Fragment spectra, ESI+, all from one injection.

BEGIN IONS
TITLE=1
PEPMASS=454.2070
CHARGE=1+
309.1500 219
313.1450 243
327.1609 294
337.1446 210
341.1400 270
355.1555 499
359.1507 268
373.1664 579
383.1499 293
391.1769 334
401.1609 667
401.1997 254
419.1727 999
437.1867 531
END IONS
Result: Likely formula C22H28O9 ([M+NH4]+, ion C22H32NO9+). Retention 5.6 min.

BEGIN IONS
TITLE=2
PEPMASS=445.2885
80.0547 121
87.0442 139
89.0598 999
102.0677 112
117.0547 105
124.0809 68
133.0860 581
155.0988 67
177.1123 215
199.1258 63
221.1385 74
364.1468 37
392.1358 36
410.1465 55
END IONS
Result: Small ions: 133.0860 C6H13O3+, 117.0547 C5H9O3+, 89.0598 C4H9O2+, 87.0442 C4H7O2+. Commonly read as 133.0860 (polyethylene glycol unit), 89.0598 (polyethylene glycol unit), though other structures fit. Retention 5.3 min.

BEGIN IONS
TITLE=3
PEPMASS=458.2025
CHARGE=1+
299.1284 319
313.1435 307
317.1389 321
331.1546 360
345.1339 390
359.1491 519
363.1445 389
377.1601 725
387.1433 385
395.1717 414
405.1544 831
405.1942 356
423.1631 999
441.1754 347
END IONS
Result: Likely formula C21H28O10 ([M+NH4]+, ion C21H32NO10+). Retention 5.7 min.
Peaks:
m/z 299.1284 C18H19O4+
m/z 313.1435 C19H21O4+
m/z 317.1389 C18H21O5+
m/z 331.1546 C19H23O5+
m/z 345.1339 C19H21O6+
m/z 359.1491 C20H23O6+
m/z 363.1445 C19H23O7+
m/z 377.1601 C20H25O7+
m/z 387.1433 C21H23O7+
m/z 405.1544 C21H25O8+
m/z 441.1754 C21H29O10+

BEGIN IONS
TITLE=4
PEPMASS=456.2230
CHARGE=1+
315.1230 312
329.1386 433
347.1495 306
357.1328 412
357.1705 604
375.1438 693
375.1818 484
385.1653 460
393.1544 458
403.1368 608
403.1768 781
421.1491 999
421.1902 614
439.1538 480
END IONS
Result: Likely formula C22H30O9 ([M+NH4]+, ion C22H34NO9+). Retention 5.4 min.
Peaks:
m/z 329.1386 C19H21O5+
m/z 347.1495 C19H23O6+
m/z 357.1328 C20H21O6+
m/z 357.1705 C21H25O5+
m/z 375.1438 C20H23O7+
m/z 375.1818 C21H27O6+
m/z 385.1653 C22H25O6+
m/z 393.1544 C20H25O8+

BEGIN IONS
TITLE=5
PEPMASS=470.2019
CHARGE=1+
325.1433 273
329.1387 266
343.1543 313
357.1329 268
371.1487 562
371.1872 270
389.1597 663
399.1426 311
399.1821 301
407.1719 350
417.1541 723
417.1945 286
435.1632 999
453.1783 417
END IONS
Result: Likely formula C22H28O10 ([M+NH4]+, ion C22H32NO10+). Retention 5.4 min.
Peaks:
m/z 325.1433 C20H21O4+
m/z 329.1387 C19H21O5+
m/z 343.1543 C20H23O5+
m/z 357.1329 C20H21O6+
m/z 371.1487 C21H23O6+
m/z 389.1597 C21H25O7+
m/z 417.1541 C22H25O8+

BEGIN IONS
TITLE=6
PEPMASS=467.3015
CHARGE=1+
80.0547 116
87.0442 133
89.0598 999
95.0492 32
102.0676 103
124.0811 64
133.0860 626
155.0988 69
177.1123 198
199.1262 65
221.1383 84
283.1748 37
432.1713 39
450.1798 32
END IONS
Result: Ranked ion formulas (unconfirmed): C26H43O7+ (73% of fragment height). Small ions: 133.0860 C6H13O3+, 89.0598 C4H9O2+, 87.0442 C4H7O2+. Commonly read as 133.0860 (polyethylene glycol unit), 89.0598 (polyethylene glycol unit), though other structures fit. Retention 5.4 min.

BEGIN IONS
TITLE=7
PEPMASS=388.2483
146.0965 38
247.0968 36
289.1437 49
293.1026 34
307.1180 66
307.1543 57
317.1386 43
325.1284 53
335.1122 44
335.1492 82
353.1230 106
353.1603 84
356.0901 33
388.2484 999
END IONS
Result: Small ions: 146.0965 C10H12N+. Retention 5.1 min.

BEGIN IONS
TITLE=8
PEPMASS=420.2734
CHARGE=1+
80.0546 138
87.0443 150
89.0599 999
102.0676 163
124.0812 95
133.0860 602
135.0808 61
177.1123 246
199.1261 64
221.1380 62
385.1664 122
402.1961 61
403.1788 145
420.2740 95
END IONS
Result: Ranked ion formulas (unconfirmed): C24H38NO5+ (60% of fragment height). Small ions: 135.0808 C9H11O+, 133.0860 C6H13O3+, 89.0599 C4H9O2+, 87.0443 C4H7O2+. Commonly read as 133.0860 (polyethylene glycol unit), 89.0599 (polyethylene glycol unit), though other structures fit. Retention 5.9 min.

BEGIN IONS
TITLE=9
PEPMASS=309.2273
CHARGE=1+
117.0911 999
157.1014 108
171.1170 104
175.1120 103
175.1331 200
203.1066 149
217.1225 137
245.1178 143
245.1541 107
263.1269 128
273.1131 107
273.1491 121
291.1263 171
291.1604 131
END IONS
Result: [M+H]+ of C15H32O6; a weak lead is PPG (5), CC(O)COC(C)COC(C)COC(C)COC(C)CO or something close to it. Retention 5.5 min.
Peaks:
m/z 117.0911 C6H13O2+
m/z 157.1014 C12H13+
m/z 175.1331 C9H19O3+

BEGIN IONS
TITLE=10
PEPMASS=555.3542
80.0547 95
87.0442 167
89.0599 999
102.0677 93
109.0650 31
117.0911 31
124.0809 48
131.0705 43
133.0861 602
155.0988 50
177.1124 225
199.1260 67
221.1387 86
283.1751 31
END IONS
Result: Ion formula probably C30H51O9+. Retention 5.8 min.
Peaks:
m/z 87.0442 C4H7O2+
m/z 89.0599 C4H9O2+
m/z 131.0705 C6H11O3+
m/z 133.0861 C6H13O3+
m/z 177.1124 C8H17O4+
m/z 221.1387 C10H21O5+

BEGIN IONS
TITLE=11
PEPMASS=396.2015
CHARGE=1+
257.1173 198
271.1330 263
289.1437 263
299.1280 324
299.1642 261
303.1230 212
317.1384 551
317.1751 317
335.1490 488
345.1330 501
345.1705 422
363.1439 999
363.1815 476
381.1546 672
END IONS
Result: Likely formula C20H26O7 ([M+NH4]+, ion C20H30NO7+). Retention 5.6 min.
Peaks:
m/z 271.1330 C17H19O3+
m/z 289.1437 C17H21O4+
m/z 299.1280 C18H19O4+
m/z 299.1642 C19H23O3+
m/z 303.1230 C17H19O5+
m/z 317.1384 C18H21O5+
m/z 317.1751 C19H25O4+
m/z 335.1490 C18H23O6+

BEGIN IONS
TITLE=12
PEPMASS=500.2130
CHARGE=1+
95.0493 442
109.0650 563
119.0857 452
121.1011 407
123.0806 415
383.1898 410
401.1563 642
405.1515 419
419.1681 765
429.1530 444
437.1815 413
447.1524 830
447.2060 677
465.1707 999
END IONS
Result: Ion formula probably C23H34NO11+. Retention 5.8 min.
Peaks:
m/z 95.0493 C6H7O+
m/z 109.0650 C7H9O+
m/z 119.0857 C9H11+
m/z 121.1011 C9H13+
m/z 123.0806 C8H11O+
m/z 437.1815 C22H29O9+

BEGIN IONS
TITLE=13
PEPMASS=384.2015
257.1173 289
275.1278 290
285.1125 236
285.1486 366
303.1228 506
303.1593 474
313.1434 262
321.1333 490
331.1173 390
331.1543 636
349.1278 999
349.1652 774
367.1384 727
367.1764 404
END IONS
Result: Likely formula C19H26O7 ([M+NH4]+, ion C19H30NO7+). Retention 5.2 min.
Peaks:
m/z 257.1173 C16H17O3+
m/z 275.1278 C16H19O4+
m/z 285.1125 C17H17O4+
m/z 285.1486 C18H21O3+
m/z 303.1228 C17H19O5+
m/z 303.1593 C18H23O4+
m/z 313.1434 C19H21O4+
m/z 321.1333 C17H21O6+
m/z 331.1543 C19H23O5+
m/z 349.1652 C19H25O6+
m/z 367.1764 C19H27O7+

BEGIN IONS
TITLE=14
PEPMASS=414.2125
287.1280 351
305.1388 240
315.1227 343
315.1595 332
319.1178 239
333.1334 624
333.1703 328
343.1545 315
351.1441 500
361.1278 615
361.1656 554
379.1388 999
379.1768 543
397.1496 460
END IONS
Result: Likely formula C20H28O8 ([M+NH4]+, ion C20H32NO8+). Retention 5.1 min.
Peaks:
m/z 287.1280 C17H19O4+
m/z 305.1388 C17H21O5+
m/z 315.1227 C18H19O5+
m/z 315.1595 C19H23O4+
m/z 319.1178 C17H19O6+
m/z 333.1334 C18H21O6+
m/z 333.1703 C19H25O5+
m/z 343.1545 C20H23O5+
m/z 351.1441 C18H23O7+
m/z 361.1656 C20H25O6+

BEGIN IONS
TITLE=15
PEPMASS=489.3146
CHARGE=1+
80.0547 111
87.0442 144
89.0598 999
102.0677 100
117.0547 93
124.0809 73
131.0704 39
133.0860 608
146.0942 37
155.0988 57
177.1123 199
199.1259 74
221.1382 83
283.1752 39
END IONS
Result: Small ions: 133.0860 C6H13O3+, 117.0547 C5H9O3+, 89.0598 C4H9O2+, 87.0442 C4H7O2+. Commonly read as 133.0860 (polyethylene glycol unit), 89.0598 (polyethylene glycol unit), though other structures fit. Retention 5.5 min.

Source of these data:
Source given for the study: environmental samples
MS platform: Q Exactive
Study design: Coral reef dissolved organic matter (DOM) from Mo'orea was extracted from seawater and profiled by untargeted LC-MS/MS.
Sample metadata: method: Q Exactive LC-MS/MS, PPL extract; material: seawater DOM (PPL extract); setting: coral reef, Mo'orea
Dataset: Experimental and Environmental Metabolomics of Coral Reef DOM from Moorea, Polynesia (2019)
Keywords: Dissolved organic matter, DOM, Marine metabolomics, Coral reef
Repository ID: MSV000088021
